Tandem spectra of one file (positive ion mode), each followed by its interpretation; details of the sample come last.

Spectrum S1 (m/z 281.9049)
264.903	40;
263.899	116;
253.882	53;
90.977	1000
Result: Likely inorganic or metal-containing ion. (p = 0.80). RT = 1.6 min

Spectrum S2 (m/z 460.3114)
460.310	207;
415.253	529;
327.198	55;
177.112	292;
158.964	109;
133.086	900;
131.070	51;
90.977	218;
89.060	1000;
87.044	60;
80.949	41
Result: C20H46NO10+; most likely C20H42O10 as [M+NH4]+. No structure assigned. Class: Organooxygen compounds. (p = 0.88). RT = 3.2 min.
Fragment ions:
460.310 = C20H46NO10+ precursor
415.253 = C18H39O10+ loss of C2H7N
177.112 = C8H17O4+
133.086 = C6H13O3+
131.070 = C6H11O3+
89.060 = C4H9O2+
87.044 = C4H7O2+
Candidates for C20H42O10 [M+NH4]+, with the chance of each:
0.33 PEG-10EO, CCOCCOCCOCCOCCOCCOCCOCCOCCOCCO
0.67 none of these

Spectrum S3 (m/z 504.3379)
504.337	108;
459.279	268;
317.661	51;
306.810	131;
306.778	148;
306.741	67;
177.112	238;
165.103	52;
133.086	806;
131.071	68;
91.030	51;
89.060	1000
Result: Tentatively CCOCCOCCOCCOCCOCCOCCOCCOCCOCCOCCO (C22H46O11, [M+NH4]+). Class: Organooxygen compounds. (p = 0.62). RT = 3.3 min.
Fragment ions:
504.337 = C22H50NO11+ precursor
459.279 = C20H43O11+ loss of C2H7N
177.112 = C8H17O4+
133.086 = C6H13O3+
131.071 = C6H11O3+
89.060 = C4H9O2+
Candidates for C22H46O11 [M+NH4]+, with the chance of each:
0.62 CCOCCOCCOCCOCCOCCOCCOCCOCCOCCOCCO
0.03 OCCOCCOCCOCCOCCCCOCCOCCOCCOCCOCCO
0.35 none of these

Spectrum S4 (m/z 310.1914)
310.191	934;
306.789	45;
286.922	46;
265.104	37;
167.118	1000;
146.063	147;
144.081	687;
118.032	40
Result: Best ion formula, uncertain: C19H24N3O+. Another ion of the same compound would help confirm this. (p = 0.57). RT = 3.7 min.
Fragment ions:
310.191 = C19H24N3O+ precursor
167.118 = C9H15N2O+
144.081 = C10H10N+

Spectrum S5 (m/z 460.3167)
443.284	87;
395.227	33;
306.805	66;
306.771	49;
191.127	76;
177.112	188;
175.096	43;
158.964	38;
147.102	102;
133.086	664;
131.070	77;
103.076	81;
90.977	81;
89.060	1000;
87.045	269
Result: Small ions: 89.060 C4H9O2+, 87.045 C4H7O2+. Commonly read as 89.060 (polyethylene glycol unit), though other structures fit. No confident formula. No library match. RT = 3.7 min

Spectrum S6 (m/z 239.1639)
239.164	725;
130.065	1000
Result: Best ion formula, uncertain: C14H23O3+. Another ion of the same compound would help confirm this. Much of the strong signal is not assigned to this ion. RT = 3.7 min

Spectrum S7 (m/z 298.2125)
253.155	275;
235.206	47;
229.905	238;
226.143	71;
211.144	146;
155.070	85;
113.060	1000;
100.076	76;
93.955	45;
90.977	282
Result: Neutral losses: C2H7N to 253.155. Candidate ion formulas, none certain: C15H28N3O3+, score 0.50. The first would be C15H27N3O3 as [M+H]+. Under C15H28N3O3+: fragment formulas: 253.155 C13H21N2O3+, 226.143 C12H20NO3+, 211.144 C11H19N2O2+, 155.070 C8H11O3+, 113.060 C6H9O2+, 100.076 C5H10NO+. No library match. RT = 3.9 min

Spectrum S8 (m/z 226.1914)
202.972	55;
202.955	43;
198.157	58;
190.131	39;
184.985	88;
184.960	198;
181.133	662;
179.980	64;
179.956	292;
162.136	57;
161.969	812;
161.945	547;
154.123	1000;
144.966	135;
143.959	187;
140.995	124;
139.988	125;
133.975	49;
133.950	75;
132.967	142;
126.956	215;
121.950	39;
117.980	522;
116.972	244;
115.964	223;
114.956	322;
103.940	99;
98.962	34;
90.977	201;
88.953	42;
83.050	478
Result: Best ion formula, uncertain: C12H24N3O+. Another ion of the same compound would help confirm this. Much of the strong signal is not assigned to this ion. RT = 4.0 min

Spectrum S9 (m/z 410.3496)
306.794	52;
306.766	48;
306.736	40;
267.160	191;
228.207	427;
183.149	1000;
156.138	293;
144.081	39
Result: No confident formula. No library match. RT = 4.4 min

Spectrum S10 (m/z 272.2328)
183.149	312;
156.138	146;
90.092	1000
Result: Candidate ion formulas, none certain: C14H30N3O2+, score 0.53. The first would be C14H29N3O2 as [M+H]+. Under C14H30N3O2+: fragments: 183.149 C10H19N2O+, 156.138 C9H18NO+, 90.092 C4H12NO+. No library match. RT = 4.5 min

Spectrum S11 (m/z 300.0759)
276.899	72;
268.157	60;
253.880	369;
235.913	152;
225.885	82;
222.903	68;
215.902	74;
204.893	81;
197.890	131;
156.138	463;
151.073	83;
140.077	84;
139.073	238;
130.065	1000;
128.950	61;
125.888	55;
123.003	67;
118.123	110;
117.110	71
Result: Small ions: 130.065 C9H8N+, 118.123 C6H16NO+. Commonly read as 130.065 (indole methylene), though other structures fit. No confident formula. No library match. RT = 4.5 min

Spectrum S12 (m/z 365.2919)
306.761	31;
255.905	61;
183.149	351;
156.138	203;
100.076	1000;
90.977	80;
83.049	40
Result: Candidate ion formulas, none certain: C20H37N4O2+, score 0.27. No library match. RT = 4.5 min

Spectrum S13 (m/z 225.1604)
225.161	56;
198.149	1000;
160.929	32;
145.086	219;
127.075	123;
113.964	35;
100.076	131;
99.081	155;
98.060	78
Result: Neutral losses: HCN to 198.149. Candidate ion formulas, none certain: C12H21N2O2+, score 0.48. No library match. RT = 4.8 min

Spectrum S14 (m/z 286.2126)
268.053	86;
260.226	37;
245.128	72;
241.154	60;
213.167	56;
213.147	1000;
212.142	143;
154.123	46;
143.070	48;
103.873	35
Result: Candidate ion formulas, none certain: C14H28N3O3+, score 0.40. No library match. RT = 4.8 min

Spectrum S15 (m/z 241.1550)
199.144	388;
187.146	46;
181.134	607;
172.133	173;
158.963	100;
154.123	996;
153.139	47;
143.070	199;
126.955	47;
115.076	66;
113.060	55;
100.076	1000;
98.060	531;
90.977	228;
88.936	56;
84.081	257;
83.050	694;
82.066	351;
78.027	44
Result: Best ion formula, uncertain: C12H21N2O3+. (p = 0.51). RT = 4.8 min.
Fragment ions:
199.144 = C10H19N2O2+ loss of C2H2O
181.134 = C10H17N2O+ loss of C2H4O2
172.133 = C9H18NO2+ loss of C3H3NO
154.123 = C9H16NO+ loss of C3H5NO2
153.139 = C9H17N2+ loss of C3H4O3
143.070 = C7H11O3+ loss of C5H10N2
115.076 = C6H11O2+
113.060 = C6H9O2+
100.076 = C5H10NO+
98.060 = C5H8NO+
84.081 = C5H10N+
83.050 = C5H7O+
82.066 = C5H8N+

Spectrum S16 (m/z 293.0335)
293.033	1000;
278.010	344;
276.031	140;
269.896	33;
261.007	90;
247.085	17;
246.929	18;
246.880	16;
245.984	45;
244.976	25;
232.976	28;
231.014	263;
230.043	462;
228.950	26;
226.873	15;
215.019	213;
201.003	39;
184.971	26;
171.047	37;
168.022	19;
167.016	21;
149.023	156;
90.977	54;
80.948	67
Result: Neutral losses: CH4O to 261.007. Candidate ion formulas, none certain: C11H9N4O4S+, score 0.31. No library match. RT = 5.0 min

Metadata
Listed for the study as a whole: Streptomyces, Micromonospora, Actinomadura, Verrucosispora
Acquired on: Q Exactive
This injection: strain: PTE-085; extract: ethyl acetate; method: Q Exactive, C18, positive mode; medium: medium A1; time: 7 days; material: bacterial culture crude extract
Study: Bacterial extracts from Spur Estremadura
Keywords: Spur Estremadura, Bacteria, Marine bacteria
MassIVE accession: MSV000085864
